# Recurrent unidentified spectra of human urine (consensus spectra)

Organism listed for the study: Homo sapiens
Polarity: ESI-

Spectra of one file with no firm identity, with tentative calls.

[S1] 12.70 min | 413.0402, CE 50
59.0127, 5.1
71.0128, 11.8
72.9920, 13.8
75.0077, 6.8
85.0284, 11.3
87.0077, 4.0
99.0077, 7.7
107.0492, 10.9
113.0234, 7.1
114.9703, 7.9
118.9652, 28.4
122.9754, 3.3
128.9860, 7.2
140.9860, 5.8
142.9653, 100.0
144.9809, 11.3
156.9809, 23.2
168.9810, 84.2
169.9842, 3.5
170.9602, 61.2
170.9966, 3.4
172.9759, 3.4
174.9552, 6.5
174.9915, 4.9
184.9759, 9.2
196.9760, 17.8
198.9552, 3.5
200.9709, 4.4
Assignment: Reads as inorganic or metal-containing ion. Estimated probability 0.80.

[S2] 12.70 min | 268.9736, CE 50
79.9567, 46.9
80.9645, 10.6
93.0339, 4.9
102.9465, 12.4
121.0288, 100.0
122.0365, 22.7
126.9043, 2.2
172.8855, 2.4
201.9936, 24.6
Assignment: Best ion formula, uncertain: C8H4F3O5S-. A better scan would help confirm this. Some main peaks are unassigned, so the spectrum may be mixed.

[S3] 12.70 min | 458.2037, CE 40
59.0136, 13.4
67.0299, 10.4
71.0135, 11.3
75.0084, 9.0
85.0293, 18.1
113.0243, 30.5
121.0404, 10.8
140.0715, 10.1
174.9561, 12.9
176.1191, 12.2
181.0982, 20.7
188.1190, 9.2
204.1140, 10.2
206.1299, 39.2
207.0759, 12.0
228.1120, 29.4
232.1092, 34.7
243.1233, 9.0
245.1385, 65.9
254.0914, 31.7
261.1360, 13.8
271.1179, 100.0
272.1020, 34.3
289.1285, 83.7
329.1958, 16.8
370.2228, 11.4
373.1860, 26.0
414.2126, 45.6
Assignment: Neutral losses: CO2 to 414.2126. Low-mass fragments fit 113.0243 C5H5O3-, 85.0293 C4H5O2-, 75.0084 C2H3O3-, 71.0135 C3H3O2-, 67.0299 C3H3N2-, 59.0136 C2H3O2-. Possible markers: 113.0243 (hexuronic acid or hexose fragment).

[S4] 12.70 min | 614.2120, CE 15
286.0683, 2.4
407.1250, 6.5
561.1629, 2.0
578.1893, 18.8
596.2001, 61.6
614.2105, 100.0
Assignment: Neutral losses: H2O to 596.2001, 2 H2O to 578.1893. Ranked ion formulas (unconfirmed): C27H36NO15- (score 0.77, explains 100%). If right, neutral C27H37NO15, [M-H]-. Under C27H36NO15-: assigned ions: 596.2001 C27H34NO14-, 578.1893 C27H32NO13-.

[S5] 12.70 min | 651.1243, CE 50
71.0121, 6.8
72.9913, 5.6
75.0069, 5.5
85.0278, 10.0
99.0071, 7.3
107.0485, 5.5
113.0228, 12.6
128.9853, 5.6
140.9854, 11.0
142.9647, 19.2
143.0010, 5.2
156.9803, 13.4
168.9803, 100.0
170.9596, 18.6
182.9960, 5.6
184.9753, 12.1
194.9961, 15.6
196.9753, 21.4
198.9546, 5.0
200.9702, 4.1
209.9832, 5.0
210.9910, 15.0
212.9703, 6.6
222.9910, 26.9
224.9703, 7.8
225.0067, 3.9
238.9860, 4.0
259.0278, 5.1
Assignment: Reads as inorganic or metal-containing ion. Estimated probability 0.80.

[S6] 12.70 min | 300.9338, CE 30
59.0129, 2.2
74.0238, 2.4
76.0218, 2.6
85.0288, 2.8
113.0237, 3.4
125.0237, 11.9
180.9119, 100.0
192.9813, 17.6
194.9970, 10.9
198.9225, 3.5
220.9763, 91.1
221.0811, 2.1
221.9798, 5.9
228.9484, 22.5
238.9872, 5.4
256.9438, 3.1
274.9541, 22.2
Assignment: Reads as inorganic or metal-containing ion. Estimated probability 0.80.

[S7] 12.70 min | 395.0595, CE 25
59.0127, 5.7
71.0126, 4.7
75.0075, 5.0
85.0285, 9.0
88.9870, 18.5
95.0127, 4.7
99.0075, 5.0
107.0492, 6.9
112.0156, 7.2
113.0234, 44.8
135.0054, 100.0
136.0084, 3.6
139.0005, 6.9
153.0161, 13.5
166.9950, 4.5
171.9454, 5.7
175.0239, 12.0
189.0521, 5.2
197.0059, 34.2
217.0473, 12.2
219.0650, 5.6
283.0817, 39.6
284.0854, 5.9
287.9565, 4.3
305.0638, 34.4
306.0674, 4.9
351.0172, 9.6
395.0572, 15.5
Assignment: Low-mass fragments fit 59.0127 C2H3O2-. Ranked ion formulas (unconfirmed): C13H19N2O8S2- (score 0.36, explains 93%).

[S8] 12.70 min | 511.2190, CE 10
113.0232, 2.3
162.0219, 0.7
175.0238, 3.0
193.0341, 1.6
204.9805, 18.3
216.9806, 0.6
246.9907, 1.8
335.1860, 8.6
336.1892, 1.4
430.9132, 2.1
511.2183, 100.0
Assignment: Best ion formula, uncertain: C25H35O11-.

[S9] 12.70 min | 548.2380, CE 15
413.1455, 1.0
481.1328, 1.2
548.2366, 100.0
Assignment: Ion formula C25H34N5O9-; adduct and structure open. A better scan would help confirm this.

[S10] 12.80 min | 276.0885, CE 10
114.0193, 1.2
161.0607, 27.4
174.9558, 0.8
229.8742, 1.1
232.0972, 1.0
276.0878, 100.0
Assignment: C14H14NO5-; most likely C14H15NO5 as [M-H]-. No structure assigned. Estimated probability 0.86.
Peak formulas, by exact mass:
  276.0878 C14H14NO5- precursor
  161.0607 C10H9O2-
  114.0193 C4H4NO3-

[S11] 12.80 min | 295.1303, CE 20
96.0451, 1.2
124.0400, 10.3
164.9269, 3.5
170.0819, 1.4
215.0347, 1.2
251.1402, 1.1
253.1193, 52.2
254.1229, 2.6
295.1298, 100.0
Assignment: C14H19N2O5-; most likely C14H20N2O5 as [M-H]-. No structure assigned. Estimated probability 0.86.
Structure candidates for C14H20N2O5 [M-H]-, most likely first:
  CC(=O)NC(CCCCn1c(C=O)ccc1CO)C(=O)O (in silico): 0.10
  none of these: 0.90
Peak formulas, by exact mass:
  295.1298 C14H19N2O5- precursor
  253.1193 C12H17N2O4- (C2H2O lost)
  124.0400 C6H6NO2-

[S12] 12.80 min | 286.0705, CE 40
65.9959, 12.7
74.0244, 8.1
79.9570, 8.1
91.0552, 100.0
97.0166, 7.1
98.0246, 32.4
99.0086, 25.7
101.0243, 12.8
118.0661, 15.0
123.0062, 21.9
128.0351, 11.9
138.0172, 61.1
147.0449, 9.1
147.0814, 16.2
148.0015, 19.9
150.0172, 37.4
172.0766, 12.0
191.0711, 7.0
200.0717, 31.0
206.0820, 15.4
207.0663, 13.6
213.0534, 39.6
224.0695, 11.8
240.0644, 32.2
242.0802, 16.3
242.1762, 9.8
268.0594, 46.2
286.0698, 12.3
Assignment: Best ion formula, uncertain: C13H11F3NO3-. Estimated probability 0.57.
Peak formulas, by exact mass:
  286.0698 C13H11F3NO3- precursor
  268.0594 C13H9F3NO2- (H2O lost)
  242.0802 C12H11F3NO- (CO2 lost)
  240.0644 C12H9F3NO- (CH2O2 lost)
  224.0695 C12H9F3N- (CH2O3 lost)
  213.0534 C11H8F3O- (C2H3NO2 lost)
  191.0711 C11H11O3- (C2F3N lost)
  147.0814 C10H11O-
  147.0449 C9H7O2-
  128.0351 C5H6NO3-
  101.0243 C4H5O3-
  99.0086 C4H3O3-
  98.0246 C4H4NO2-
  74.0244 C2H4NO2-

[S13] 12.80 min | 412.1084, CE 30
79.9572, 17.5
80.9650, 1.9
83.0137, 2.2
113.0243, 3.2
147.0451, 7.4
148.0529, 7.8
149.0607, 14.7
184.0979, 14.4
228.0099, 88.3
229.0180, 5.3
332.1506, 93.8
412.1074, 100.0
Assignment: Neutral losses: SO3 to 332.1506. Ranked ion formulas (unconfirmed): C18H22NO8S- (score 0.69, explains 93%). If right, neutral C18H23NO8S, [M-H]-. Under C18H22NO8S-: assigned ions: 332.1506 C18H22NO5-, 229.0180 C9H9O5S-, 184.0979 C9H14NO3-, 149.0607 C9H9O2-, 147.0451 C9H7O2-.

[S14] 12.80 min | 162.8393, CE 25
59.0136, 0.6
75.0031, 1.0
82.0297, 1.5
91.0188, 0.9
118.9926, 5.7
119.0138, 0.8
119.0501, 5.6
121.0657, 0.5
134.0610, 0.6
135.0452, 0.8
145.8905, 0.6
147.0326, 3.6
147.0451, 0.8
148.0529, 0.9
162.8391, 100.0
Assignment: No confident match or formula.

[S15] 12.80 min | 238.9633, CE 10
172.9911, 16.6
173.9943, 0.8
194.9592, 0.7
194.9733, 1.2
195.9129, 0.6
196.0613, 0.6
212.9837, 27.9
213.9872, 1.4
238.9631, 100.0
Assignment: Reads as inorganic or metal-containing ion. Estimated probability 0.80.

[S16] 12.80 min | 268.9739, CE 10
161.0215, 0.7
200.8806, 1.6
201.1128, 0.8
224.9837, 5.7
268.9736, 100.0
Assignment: C8H4F3O5S-; most likely C8H5F3O5S as [M-H]-. No structure assigned. Likely class: Benzene and substituted derivatives. Estimated probability 0.88.
Structure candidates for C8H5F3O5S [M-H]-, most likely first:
  2-sulfo-4-(trifluoromethyl)benzoic acid, O=C(O)c1ccc(C(F)(F)F)cc1S(=O)(=O)O: 0.09
  2-sulfo-5-(trifluoromethyl)benzoic acid, O=C(O)c1cc(C(F)(F)F)ccc1S(=O)(=O)O: 0.07
  none of these: 0.84
Peak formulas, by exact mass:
  268.9736 C8H4F3O5S- precursor
  224.9837 C7H4F3O3S- (CO2 lost)
  161.0215 C7H4F3O-

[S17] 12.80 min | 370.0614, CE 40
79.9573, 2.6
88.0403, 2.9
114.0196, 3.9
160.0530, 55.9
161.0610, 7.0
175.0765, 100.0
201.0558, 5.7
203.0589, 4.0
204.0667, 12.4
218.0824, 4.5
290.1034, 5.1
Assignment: Ranked ion formulas (unconfirmed): C15H16NO8S- (score 0.79, explains 98%); C18H13ClN3O4- (score 0.10, explains 89%). If right, neutral C15H17NO8S, [M-H]-. Under C15H16NO8S-: main product ions: 290.1034 C15H16NO5-, 218.0824 C12H12NO3-, 204.0667 C11H10NO3-, 201.0558 C12H9O3-, 175.0765 C11H11O2-, 161.0610 C10H9O2-.

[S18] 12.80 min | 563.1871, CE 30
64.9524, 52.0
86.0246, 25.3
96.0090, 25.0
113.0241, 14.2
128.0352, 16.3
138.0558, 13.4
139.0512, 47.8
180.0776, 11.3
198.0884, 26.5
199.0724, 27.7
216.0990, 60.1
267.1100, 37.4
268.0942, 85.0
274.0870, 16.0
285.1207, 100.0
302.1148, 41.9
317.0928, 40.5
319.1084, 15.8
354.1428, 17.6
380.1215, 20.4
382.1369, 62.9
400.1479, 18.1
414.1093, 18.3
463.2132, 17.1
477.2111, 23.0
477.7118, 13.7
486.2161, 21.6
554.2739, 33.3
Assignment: Low-mass fragments fit 128.0352 C5H6NO3-, 113.0241 C5H5O3-, 96.0090 C4H2NO2-, 86.0246 C3H4NO2-.

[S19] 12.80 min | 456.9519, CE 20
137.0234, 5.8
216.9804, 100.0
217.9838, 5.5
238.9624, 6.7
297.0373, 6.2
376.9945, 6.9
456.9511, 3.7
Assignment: Reads as inorganic or metal-containing ion. Estimated probability 0.80.
